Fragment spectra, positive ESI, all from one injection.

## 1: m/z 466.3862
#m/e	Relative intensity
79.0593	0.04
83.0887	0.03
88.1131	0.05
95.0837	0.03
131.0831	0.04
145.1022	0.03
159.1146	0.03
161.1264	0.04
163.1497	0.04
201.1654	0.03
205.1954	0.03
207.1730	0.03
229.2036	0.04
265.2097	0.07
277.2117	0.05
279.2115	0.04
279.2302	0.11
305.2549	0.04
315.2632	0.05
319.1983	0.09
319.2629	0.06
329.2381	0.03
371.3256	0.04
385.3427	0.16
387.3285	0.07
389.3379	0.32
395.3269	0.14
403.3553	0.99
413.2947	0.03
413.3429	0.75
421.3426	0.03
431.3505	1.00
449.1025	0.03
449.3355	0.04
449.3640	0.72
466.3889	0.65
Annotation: A weak lead: FA 28:4;O2, C28H48O4, [M+NH4]+. RT = 1.9 min

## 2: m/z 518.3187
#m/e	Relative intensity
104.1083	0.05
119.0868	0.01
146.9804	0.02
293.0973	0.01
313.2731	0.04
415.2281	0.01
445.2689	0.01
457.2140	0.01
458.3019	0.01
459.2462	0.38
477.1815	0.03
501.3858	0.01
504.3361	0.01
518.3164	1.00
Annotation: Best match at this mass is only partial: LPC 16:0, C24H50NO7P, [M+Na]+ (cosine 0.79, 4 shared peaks). Losses from the precursor: C3H9N to 459.2462. RT = 1.9 min

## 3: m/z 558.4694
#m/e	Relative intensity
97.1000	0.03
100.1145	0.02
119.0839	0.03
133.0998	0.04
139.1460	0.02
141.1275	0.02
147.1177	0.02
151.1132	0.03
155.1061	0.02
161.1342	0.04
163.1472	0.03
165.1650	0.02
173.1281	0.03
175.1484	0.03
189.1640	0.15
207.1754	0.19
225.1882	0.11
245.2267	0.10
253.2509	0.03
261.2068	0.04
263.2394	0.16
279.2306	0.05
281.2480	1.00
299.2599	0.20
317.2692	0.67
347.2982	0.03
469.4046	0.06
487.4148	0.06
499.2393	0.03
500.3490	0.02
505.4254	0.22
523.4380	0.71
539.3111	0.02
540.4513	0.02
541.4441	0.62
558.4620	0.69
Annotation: Formula candidates: C32H64NO6+, score 0.78. Top candidate: [M+NH4]+ of C32H60O6. Assuming C32H64NO6+: fragments: 523.4380 C32H59O5+, 317.2692 C18H37O4+, 281.2480 C18H33O2+. Losses from the precursor: NH3 to 541.4441. RT = 1.7 min

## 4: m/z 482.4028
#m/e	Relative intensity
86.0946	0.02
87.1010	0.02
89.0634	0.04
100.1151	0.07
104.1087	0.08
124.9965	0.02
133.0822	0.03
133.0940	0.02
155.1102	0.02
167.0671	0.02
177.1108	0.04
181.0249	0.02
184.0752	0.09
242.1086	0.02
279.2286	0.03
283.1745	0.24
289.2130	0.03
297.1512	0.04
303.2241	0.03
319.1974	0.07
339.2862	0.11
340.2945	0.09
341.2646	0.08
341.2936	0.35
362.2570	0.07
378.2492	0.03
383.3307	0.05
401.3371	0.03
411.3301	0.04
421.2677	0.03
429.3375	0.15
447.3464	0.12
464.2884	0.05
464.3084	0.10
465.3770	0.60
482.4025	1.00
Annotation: Composition C25H56NO7+; not identified further. This scan alone may not settle the call. RT = 1.8 min

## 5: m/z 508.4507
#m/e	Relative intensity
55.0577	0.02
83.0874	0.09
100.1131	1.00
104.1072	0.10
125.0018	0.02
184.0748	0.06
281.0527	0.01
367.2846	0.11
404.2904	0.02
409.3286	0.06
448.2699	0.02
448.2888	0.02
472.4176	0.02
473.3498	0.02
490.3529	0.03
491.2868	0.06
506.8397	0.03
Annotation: Best ion formula, uncertain: C35H58NO+. RT = 1.9 min

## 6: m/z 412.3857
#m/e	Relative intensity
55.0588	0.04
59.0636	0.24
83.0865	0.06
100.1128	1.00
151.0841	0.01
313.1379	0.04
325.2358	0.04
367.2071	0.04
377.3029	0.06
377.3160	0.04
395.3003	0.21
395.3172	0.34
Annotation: Fragments with one fitting formula: 100.1128 C6H14N+, 83.0865 C6H11+. RT = 1.9 min

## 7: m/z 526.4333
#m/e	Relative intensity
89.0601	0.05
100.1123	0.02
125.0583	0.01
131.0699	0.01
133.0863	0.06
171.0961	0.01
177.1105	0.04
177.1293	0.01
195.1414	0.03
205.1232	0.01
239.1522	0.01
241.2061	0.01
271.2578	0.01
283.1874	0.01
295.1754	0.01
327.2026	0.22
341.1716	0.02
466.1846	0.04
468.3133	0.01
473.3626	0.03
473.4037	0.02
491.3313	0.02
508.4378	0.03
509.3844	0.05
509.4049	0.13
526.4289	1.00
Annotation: Ion C27H60NO8+, likely [M+NH4]+ of C27H56O8; structure open. Likely class: Organooxygen compounds. This scan alone may not settle the call. RT = 2.0 min

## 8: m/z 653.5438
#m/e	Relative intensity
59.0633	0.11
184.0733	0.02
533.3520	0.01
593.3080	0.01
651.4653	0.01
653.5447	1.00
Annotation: Best ion formula, uncertain: C38H73N2O6+. Another ion of the same compound would help confirm this. RT = 2.1 min

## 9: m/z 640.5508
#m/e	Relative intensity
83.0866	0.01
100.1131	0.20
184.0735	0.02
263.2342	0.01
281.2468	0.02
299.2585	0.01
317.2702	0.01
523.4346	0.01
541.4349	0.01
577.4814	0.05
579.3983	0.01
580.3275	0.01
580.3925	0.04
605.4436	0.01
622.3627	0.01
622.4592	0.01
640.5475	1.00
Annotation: Formula candidates: C38H74NO6+, score 0.68. Assuming C38H74NO6+: assigned ions: 577.4814 C36H65O5+, 317.2702 C18H37O4+, 299.2585 C18H35O3+, 281.2468 C18H33O2+, 83.0866 C6H11+. RT = 1.8 min

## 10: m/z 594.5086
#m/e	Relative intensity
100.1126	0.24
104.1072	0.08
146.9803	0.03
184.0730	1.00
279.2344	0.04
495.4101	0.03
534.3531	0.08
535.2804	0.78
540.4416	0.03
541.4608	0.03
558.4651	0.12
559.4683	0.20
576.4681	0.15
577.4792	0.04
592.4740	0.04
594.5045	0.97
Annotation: Fragments with one fitting formula: 104.1072 C5H14NO+, 100.1126 C6H14N+. RT = 1.8 min

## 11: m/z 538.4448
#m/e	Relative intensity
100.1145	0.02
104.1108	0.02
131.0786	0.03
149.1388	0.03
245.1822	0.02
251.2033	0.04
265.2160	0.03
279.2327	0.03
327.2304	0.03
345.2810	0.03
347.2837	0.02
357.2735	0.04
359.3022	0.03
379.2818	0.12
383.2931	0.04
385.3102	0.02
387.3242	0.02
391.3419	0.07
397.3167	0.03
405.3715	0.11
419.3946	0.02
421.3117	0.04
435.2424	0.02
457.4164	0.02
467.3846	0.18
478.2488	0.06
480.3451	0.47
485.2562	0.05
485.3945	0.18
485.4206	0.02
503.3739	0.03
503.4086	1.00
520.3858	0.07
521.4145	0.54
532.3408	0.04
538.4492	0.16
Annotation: Composition C32H60NO5+; not identified further. This scan alone may not settle the call. RT = 2.0 min

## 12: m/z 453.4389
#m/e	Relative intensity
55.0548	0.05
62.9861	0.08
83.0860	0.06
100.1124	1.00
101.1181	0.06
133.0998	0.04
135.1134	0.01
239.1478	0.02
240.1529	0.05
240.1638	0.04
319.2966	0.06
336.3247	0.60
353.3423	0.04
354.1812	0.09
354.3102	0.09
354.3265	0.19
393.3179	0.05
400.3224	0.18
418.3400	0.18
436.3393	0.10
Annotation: Formula candidates: C28H57N2O2+, score 0.16. Fragments with one fitting formula: 100.1124 C6H14N+, 83.0860 C6H11+, 55.0548 C4H7+. RT = 1.9 min

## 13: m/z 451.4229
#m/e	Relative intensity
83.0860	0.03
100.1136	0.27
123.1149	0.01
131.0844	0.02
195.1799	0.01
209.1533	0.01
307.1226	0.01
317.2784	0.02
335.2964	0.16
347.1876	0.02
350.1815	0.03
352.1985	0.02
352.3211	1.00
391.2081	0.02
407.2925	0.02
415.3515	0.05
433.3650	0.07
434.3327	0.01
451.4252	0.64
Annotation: Formula candidates: C28H55N2O2+, score 0.20. RT = 2.0 min

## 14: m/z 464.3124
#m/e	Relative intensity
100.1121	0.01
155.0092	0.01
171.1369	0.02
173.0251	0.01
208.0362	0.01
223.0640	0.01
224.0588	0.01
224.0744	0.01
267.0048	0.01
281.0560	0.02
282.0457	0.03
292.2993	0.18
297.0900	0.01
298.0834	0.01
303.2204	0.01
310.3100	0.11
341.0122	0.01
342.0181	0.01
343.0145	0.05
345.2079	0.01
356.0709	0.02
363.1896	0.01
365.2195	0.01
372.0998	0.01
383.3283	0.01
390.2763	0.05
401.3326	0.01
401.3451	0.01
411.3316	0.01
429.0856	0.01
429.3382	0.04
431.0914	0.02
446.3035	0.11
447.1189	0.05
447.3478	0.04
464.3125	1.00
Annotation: A weak lead: LPE O-18:2, C23H46NO6P, [M+H]+. This scan alone may not settle the call. RT = 2.1 min

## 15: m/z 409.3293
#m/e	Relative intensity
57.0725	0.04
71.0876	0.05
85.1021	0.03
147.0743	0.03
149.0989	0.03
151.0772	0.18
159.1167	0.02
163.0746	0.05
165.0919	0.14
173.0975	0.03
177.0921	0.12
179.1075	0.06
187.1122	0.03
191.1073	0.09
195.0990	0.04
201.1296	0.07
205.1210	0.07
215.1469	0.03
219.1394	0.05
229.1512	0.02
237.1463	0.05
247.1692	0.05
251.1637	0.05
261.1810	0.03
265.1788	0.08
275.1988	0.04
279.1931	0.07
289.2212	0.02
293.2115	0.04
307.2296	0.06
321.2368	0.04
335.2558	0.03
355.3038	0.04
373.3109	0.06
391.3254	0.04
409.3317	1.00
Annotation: Best ion formula, uncertain: C25H45O4+. This scan alone may not settle the call. RT = 1.9 min

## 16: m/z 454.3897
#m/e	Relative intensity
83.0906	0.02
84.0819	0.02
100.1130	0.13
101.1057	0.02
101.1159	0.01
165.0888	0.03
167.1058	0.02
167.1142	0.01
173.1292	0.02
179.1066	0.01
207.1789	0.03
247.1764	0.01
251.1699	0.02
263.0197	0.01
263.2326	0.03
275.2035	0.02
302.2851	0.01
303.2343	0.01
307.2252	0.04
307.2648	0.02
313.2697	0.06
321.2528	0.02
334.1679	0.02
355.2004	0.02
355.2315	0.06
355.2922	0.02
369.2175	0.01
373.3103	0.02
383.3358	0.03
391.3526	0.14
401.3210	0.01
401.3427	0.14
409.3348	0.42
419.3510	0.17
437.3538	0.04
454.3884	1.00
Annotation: Losses from the precursor: C2H7N to 409.3348. Fragments with one fitting formula: 100.1130 C6H14N+. RT = 2.0 min

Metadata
Run type: pooled QC
Method: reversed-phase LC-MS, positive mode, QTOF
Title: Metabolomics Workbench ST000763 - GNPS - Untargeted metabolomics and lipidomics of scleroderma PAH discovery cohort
Keywords: Metabolomics Workbench, ST000763, MS analysis
